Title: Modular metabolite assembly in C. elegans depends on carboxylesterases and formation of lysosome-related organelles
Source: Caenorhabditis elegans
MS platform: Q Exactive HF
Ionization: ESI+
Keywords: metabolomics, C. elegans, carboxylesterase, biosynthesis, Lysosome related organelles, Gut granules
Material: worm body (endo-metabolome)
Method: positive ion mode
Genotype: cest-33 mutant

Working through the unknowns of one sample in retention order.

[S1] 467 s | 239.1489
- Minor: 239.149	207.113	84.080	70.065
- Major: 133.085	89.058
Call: Ion formula probably C10H23O6+. This spectrum alone may not be enough to confirm it. Some main peaks are unassigned, so the spectrum may be mixed.

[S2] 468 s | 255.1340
- Minor: 237.123	223.144	138.055 [C7H8NO2+]	136.039 [C7H6NO2+]	108.040	86.095 [C5H12N+]	75.044 [C3H7O2+]	69.070 [C5H9+]
- Major: 255.134 [C12H19N2O4+ precursor]	238.107	220.097 [C12H14NO3+ loss of H2O + NH3]	191.118 [C11H15N2O+ loss of CH2O2 + H2O]	182.045 [C8H8NO4+ loss of C4H11N]	164.034
Call: The ion is C12H19N2O4+. Confidence 0.96.

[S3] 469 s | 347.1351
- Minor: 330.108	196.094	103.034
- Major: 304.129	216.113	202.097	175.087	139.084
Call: The ion is C16H19N4O5+.

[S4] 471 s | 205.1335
- Minor: 145.076 [C9H9N2+ loss of C3H8O]	118.062
- Major: 205.133 [C12H17N2O+ precursor]	187.123 [C12H15N2+ loss of H2O]	160.112 [C11H14N+ loss of CH3NO]
Call: Ion C12H17N2O+, likely [M+H]+ of C12H16N2O; structure open. Confidence 0.86.
Ranked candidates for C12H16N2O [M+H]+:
  phenyl(4,5,6,7-tetrahydro-1H-1,3-diazepin-2-yl)methanol, OC(C1=NCCCCN1)c1ccccc1, p=35%
  1-hydroxy-4,4-dimethyl-3-phenylpyrrolidin-2-imine, CC1(C)CN(O)C(=N)C1c1ccccc1, p=4%
  N=C(C(O)c1ccccc1)N1CCCC1 (in silico), p=3%
  none of these, p=58%

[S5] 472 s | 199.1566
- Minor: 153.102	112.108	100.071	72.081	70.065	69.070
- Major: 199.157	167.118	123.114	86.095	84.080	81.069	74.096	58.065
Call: Low-mass fragments fit 74.096 C4H12N+, 72.081 C4H10N+, 70.065 C4H8N+. No confident formula. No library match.

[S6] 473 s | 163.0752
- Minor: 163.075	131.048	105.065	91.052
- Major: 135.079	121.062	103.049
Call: Ion formula probably C10H11O2+. This spectrum alone may not be enough to confirm it. Some main peaks are unassigned, so the spectrum may be mixed.

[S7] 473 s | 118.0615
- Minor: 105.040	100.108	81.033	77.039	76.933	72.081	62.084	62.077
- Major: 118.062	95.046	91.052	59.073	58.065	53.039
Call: Ion formula probably C3H8N3O2+. May be an in-source fragment.

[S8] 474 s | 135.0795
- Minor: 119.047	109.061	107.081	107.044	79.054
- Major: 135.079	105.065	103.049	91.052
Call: Low-mass fragments fit 79.054 C6H7+. No confident formula. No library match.

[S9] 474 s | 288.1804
- Minor: 145.086 [C7H13O3+]	67.054 [C5H7+]	60.081 [C3H10N+]	57.070 [C4H9+]
- Major: 288.181 [C14H26NO5+ precursor]	229.107	85.064 [C5H9O+]	85.027 [C4H5O2+]
Call: Ion formula probably C14H26NO5+. This spectrum alone may not be enough to confirm it. Confidence 0.75.

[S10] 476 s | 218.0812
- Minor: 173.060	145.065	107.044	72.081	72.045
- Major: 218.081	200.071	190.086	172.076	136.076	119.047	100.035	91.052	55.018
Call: The ion is C12H12NO3+.

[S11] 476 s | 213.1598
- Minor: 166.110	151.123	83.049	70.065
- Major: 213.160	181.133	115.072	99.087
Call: Ion C11H21N2O2+, likely [M+H]+ of C11H20N2O2; structure open.

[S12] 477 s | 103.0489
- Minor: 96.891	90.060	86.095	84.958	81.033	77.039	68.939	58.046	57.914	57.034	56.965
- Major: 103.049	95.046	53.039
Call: No confident formula. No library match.

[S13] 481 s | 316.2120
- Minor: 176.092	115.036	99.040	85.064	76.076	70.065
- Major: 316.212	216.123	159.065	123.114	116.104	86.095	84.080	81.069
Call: The ion is C16H30NO5+. This scan alone may not settle the call.

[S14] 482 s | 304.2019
- Minor: 286.191	226.893	208.883	191.118 [C11H15N2O+]	172.099 [C11H12N2+•]	118.062	72.081 [C4H10N+]	72.045 [C3H6NO+]	60.045 [C2H6NO+]
- Major: 304.202 [C17H26N3O2+ precursor]	198.160 [C10H20N3O+]	173.107 [C11H13N2+]	114.088	85.075 [C4H9N2+]
Call: Ion C17H26N3O2+, likely [M+H]+ of C17H25N3O2; structure open. Confidence 0.74.

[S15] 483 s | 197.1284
- Minor: 179.118 [C10H15N2O+ loss of H2O]	165.066	151.087 [C8H11N2O+ loss of C2H6O]	138.115	138.091 [C8H12NO+ loss of C2H5NO]	124.074	123.089	110.092	110.080	84.080 [C5H10N+]	70.065 [C4H8N+]
- Major: 197.128 [C10H17N2O2+ precursor]	137.107 [C8H13N2+ loss of C2H4O2]	109.072
Call: Ion C10H17N2O2+, likely [M+H]+ of C10H16N2O2; structure open. Confidence 0.89.

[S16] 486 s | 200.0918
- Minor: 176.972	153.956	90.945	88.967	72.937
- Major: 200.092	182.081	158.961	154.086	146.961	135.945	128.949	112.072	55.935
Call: The ion is C9H14NO4+. This ion alone may not settle the call.

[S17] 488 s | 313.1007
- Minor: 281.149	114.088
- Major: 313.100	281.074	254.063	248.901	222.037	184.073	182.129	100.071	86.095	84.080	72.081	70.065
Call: Losses from the precursor: CH4O to 281.074, C3H9NO2 to 222.037. Low-mass fragments fit 72.081 C4H10N+. No confident formula. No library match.

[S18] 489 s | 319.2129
- Minor: 150.055 [C8H8NO2+]	134.059 [C8H8NO+]	131.059 [C8H7N2+]	114.088	84.080 [C5H10N+]	72.081 [C4H10N+]	70.065 [C4H8N+]
- Major: 319.213 [C17H27N4O2+ precursor]	203.118 [C12H15N2O+]	189.102 [C11H13N2O+]	161.071 [C9H9N2O+]	132.043 [C8H6NO+]	120.042 [C5H4N4+•]	100.071
Call: Ion formula probably C17H27N4O2+. This ion alone may not settle the call. Confidence 0.60.

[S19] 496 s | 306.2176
- Minor: 289.191	190.123 [C12H16NO+]	120.078	114.088	107.962	91.052	90.974	72.081 [C4H10N+]	72.045 [C3H6NO+]	58.065 [C3H8N+]
- Major: 306.217 [C17H28N3O2+ precursor]	176.107 [C11H14NO+]	100.071
Call: Ion C17H28N3O2+, likely [M+H]+ of C17H27N3O2; structure open. This scan alone may not settle the call. Confidence 0.88.

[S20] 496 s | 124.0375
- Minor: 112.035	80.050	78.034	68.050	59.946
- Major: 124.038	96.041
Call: Low-mass fragments fit 80.050 C5H6N+, 78.034 C5H4N+. No confident formula. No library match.

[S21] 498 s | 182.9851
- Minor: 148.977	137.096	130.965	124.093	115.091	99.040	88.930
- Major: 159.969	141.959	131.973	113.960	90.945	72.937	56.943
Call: Likely inorganic or metal-containing ion. Confidence 0.80.

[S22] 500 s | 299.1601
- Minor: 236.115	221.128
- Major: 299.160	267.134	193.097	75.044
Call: Ion C14H23N2O5+, likely [M+H]+ of C14H22N2O5; structure open.

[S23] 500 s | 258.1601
- Minor: 234.990	130.064 [C9H8N+]	118.062	104.102	72.045 [C3H6NO+]	70.065 [C4H8N+]	60.045 [C2H6NO+]
- Major: 258.160 [C15H20N3O+ precursor]	199.123 [C13H15N2+ loss of C2H5NO]	145.076 [C9H9N2+]	114.088	72.081 [C4H10N+]
Call: The ion is C15H20N3O+. Confidence 0.94.

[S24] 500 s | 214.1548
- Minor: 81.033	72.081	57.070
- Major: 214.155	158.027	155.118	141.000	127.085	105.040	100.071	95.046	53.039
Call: The ion is C10H20N3O2+. Some main peaks are unassigned, so the spectrum may be mixed.

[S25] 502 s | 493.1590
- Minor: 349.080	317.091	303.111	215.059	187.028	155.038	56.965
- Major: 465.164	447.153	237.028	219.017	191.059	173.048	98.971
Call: Formula candidates: C17H35O12P2+, score 0.11. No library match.

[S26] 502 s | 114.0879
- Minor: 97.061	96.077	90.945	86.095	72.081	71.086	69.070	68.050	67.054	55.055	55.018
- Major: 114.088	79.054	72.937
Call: Losses from the precursor: NH3 to 97.061, H2O to 96.077. No confident formula. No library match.

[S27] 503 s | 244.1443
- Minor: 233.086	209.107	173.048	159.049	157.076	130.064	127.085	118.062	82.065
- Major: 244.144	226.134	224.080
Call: Losses from the precursor: H2O to 226.134. Low-mass fragments fit 130.064 C9H8N+, 82.065 C5H8N+. Formula candidates: C14H18N3O+, score 0.42. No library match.

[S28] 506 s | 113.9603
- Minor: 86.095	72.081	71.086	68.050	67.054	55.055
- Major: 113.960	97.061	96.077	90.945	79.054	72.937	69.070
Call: No confident formula. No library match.

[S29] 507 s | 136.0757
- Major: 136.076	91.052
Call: The ion is C8H10NO+. This scan alone may not settle the call.
